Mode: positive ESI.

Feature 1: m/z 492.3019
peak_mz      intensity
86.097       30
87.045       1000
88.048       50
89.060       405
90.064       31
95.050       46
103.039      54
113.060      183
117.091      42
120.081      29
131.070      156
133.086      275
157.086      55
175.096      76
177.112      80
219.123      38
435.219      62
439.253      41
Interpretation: [M+NH4]+ of C20H42O12; a weak lead is OCCOCCOCCOCCOCCOOCCOCCOCCOCCOCCO or something close to it. Class: Organooxygen compounds. (p = 0.52). Retention time: 2.2 min.
Peak formulas, by exact mass: m/z 439.253 C20H39O10+ loss of 2 H2O + NH3; m/z 177.112 C8H17O4+; m/z 175.096 C8H15O4+; m/z 157.086 C8H13O3+; m/z 131.070 C6H11O3+; m/z 117.091 C6H13O2+; m/z 113.060 C6H9O2+; m/z 103.039 C4H7O3+; m/z 95.050 C6H7O+; m/z 89.060 C4H9O2+; m/z 87.045 C4H7O2+
Structure candidates for C20H42O12 [M+NH4]+, most likely first: OCCOCCOCCOCCOCCOOCCOCCOCCOCCOCCO (0.20); none of these (0.80)

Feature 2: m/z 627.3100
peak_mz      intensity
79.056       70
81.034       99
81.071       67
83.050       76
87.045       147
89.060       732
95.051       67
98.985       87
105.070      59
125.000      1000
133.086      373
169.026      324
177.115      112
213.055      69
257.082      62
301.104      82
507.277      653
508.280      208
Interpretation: Small ions: 105.070 C8H9+, 89.060 C4H9O2+, 81.034 C5H5O+. Often a marker: 89.060 (polyethylene glycol unit); isomers are possible. Formula: undetermined. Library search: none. Retention time: 2.2 min.

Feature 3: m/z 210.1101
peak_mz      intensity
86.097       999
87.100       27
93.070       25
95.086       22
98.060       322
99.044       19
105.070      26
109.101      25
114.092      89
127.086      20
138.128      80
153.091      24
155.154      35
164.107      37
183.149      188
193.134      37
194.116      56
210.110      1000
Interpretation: Likely formula C9H17NO3 ([M+Na]+, ion C9H17NNaO3+). This ion alone may not settle the call. (p = 0.74). Retention time: 2.1 min.
Peak formulas, by exact mass: m/z 210.110 precursor; m/z 114.092 C6H12NO+ loss of C3H5NaO2; m/z 98.060 C5H8NO+; m/z 86.097 C5H12N+

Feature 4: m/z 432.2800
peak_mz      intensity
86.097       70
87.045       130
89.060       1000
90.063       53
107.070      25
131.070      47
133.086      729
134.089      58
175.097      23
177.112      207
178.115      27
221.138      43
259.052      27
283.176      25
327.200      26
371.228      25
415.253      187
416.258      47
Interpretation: [M+NH4]+ of C18H38O10, probably Nonaethylene glycol, OCCOCCOCCOCCOCCOCCOCCOCCOCCO. Class: Organooxygen compounds. (p = 0.87). Retention time: 2.3 min.
Peak formulas, by exact mass: m/z 415.253 C18H39O10+ loss of NH3; m/z 221.138 C10H21O5+ from *CCOCCOCCOCCOCCO; m/z 177.112 C8H17O4+ from *CCOCCOCCOCCO; m/z 131.070 C6H11O3+; m/z 89.060 C4H9O2+ from *CCOCCO; m/z 87.045 C4H7O2+
Structure candidates for C18H38O10 [M+NH4]+, most likely first: Nonaethylene glycol, OCCOCCOCCOCCOCCOCCOCCOCCOCCO (0.87); none of these (0.13)

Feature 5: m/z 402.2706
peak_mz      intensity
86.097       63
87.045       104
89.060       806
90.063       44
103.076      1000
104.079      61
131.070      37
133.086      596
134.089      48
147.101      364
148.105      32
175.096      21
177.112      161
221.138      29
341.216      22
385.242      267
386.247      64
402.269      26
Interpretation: [M+NH4]+ of C17H36O9, probably COCCOCCOCCOCCOCCOCCOCCOCCO. Class: Organooxygen compounds. (p = 0.77). Retention time: 2.3 min.
Peak formulas, by exact mass: m/z 402.269 precursor; m/z 385.242 C17H37O9+ loss of NH3; m/z 177.112 C8H17O4+; m/z 147.101 C7H15O3+ from *CCOCCOCCOC; m/z 103.076 C5H11O2+ from *CCOCCOC; m/z 89.060 C4H9O2+; m/z 87.045 C4H7O2+
Structure candidates for C17H36O9 [M+NH4]+, most likely first: COCCOCCOCCOCCOCCOCCOCCOCCO (0.77); none of these (0.23)

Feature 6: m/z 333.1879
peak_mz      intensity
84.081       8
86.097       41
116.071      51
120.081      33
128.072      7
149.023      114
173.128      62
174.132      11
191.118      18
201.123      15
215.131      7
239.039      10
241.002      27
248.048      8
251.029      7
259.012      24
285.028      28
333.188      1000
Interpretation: Small ions: 120.081 C8H10N+, 116.071 C5H10NO2+, 86.097 C5H12N+, 84.081 C5H10N+. Often a marker: 120.081 (phenylalanine immonium), 86.097 (leucine or isoleucine immonium); isomers are possible. Formula: undetermined. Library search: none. Retention time: 2.2 min.

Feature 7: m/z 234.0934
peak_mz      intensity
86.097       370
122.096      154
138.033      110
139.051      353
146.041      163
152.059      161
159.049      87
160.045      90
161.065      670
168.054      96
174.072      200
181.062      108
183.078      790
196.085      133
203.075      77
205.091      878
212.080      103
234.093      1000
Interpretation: Precursor loses C2H4O2 to 174.072. Small ions: 122.096 C8H12N+. Formula: undetermined. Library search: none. Retention time: 2.1 min.

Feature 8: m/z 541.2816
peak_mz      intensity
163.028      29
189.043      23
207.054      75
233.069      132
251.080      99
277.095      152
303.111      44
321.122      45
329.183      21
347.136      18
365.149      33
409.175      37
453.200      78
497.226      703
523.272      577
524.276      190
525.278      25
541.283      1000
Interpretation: Ion formula probably C22H46NaO13+. This ion alone may not settle the call. Retention time: 2.2 min.

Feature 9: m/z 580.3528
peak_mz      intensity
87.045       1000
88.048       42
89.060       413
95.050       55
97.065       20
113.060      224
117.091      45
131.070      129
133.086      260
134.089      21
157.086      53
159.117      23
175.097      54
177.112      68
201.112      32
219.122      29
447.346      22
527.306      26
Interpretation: Ion formula probably C24H54NO14+. (p = 0.66). Retention time: 2.3 min.
Peak formulas, by exact mass: m/z 177.112 C8H17O4+; m/z 175.097 C8H15O4+; m/z 157.086 C8H13O3+; m/z 131.070 C6H11O3+; m/z 117.091 C6H13O2+; m/z 113.060 C6H9O2+; m/z 95.050 C6H7O+; m/z 89.060 C4H9O2+; m/z 87.045 C4H7O2+
Structure candidates for C24H50O14 [M+NH4]+, most likely first: OCCOCCOCCOCCOCCOCCOCCOCCOCCOCCOCCOCCOO (0.20); OCCOCCOCCOCCOCCOCCOOCCOCCOCCOCCOCCOCCO (0.04); none of these (0.76)

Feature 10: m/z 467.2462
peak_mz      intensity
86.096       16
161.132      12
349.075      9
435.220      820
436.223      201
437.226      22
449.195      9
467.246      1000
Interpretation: Likely formula C19H40O11 ([M+Na]+, ion C19H40NaO11+). This ion alone may not settle the call. (p = 0.80). Retention time: 2.2 min.
Peak formulas, by exact mass: m/z 467.246 precursor; m/z 435.220 C18H36NaO10+ loss of CH4O

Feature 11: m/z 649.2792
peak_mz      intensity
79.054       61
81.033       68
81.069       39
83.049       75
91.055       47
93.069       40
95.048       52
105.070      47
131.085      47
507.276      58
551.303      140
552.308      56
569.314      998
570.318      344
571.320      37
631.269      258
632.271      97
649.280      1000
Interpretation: Ion formula probably C24H51NaO16P+. (p = 0.68). Retention time: 2.1 min.
Peak formulas, by exact mass: m/z 649.280 precursor; m/z 631.269 C24H49NaO15P+ loss of H2O; m/z 569.314 C24H50NaO13+ loss of HPO3; m/z 551.303 C24H48NaO12+ loss of H3PO4; m/z 131.085 C10H11+; m/z 105.070 C8H9+; m/z 95.048 C6H7O+; m/z 93.069 C7H9+; m/z 91.055 C7H7+; m/z 83.049 C5H7O+; m/z 81.033 C5H5O+; m/z 79.054 C6H7+
Structure candidates for C24H51O16P [M+Na]+, most likely first: O=P(O)(O)OCCOCCOCCOCCOCCOCCOCCOCCOCCOCCOCCOCCO (in silico) (0.21); none of these (0.79)

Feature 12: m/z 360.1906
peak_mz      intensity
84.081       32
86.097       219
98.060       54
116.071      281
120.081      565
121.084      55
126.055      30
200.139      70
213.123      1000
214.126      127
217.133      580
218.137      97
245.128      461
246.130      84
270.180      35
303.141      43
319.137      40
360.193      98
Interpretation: [M+H]+ of C19H25N3O4; probably Phe-Pro-Pro, NC(Cc1ccccc1)C(=O)N1CCCC1C(=O)N1CCCC1C(=O)O or a near isomer. Class: Polypeptides. (p = 0.73). Retention time: 2.2 min.
Peak formulas, by exact mass: m/z 360.193 precursor; m/z 245.128 C14H17N2O2+; m/z 217.133 C13H17N2O+; m/z 213.123 C10H17N2O3+; m/z 200.139 C9H18N3O2+; m/z 120.081 C8H10N+; m/z 116.071 C5H10NO2+; m/z 98.060 C5H8NO+; m/z 86.097 C5H12N+
Structure candidates for C19H25N3O4 [M+H]+, most likely first: Phe-Pro-Pro, NC(Cc1ccccc1)C(=O)N1CCCC1C(=O)N1CCCC1C(=O)O (0.73); none of these (0.27)

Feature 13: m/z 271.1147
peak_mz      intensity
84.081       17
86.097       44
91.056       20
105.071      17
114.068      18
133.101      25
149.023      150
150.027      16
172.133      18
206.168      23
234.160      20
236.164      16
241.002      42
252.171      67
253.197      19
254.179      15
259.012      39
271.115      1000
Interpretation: Formula: undetermined. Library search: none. Retention time: 2.2 min.

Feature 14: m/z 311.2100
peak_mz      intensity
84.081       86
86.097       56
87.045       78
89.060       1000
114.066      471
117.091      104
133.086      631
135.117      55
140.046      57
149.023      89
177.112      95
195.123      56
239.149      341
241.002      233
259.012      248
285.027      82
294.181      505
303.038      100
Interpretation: Small ions: 135.117 C10H15+, 117.091 C6H13O2+, 89.060 C4H9O2+, 87.045 C4H7O2+, 86.097 C5H12N+, 84.081 C5H10N+. Often a marker: 89.060 (polyethylene glycol unit); isomers are possible. Formula: undetermined. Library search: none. Retention time: 2.2 min.

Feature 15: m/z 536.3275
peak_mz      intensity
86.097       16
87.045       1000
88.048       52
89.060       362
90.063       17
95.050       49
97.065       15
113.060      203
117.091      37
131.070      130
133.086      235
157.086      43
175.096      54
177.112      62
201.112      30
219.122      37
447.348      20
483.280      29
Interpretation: Likely formula C22H46O13 ([M+NH4]+, ion C22H50NO13+). Class: Organooxygen compounds. (p = 0.84). Retention time: 2.2 min.
Peak formulas, by exact mass: m/z 177.112 C8H17O4+; m/z 175.096 C8H15O4+; m/z 157.086 C8H13O3+; m/z 131.070 C6H11O3+; m/z 113.060 C6H9O2+; m/z 95.050 C6H7O+; m/z 89.060 C4H9O2+; m/z 87.045 C4H7O2+

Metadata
Species: Homo sapiens
Acquired on: Q Exactive
Preparation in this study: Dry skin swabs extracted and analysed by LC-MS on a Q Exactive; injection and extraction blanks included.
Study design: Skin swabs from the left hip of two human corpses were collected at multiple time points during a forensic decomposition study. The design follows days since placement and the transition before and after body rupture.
Time: 12 days since placement
Clinical group: post rupture
Material: skin swab, left hip (dry swab)
Dataset: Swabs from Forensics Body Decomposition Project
